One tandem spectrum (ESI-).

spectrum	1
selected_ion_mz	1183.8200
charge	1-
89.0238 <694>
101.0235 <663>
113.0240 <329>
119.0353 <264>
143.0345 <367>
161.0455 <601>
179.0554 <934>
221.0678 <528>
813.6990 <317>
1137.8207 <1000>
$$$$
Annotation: Ion formula C61H116NO20-; adduct and structure open. The selected precursor is its M+1 isotope peak. tR 13.8 min. Energy setting: 25.

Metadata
Organism or sample type: Homo sapiens
MS platform: ABI Sciex 6600 TripleTOF
Material: Cultured cells
Strain: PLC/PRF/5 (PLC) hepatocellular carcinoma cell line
Genotype: wild type
Run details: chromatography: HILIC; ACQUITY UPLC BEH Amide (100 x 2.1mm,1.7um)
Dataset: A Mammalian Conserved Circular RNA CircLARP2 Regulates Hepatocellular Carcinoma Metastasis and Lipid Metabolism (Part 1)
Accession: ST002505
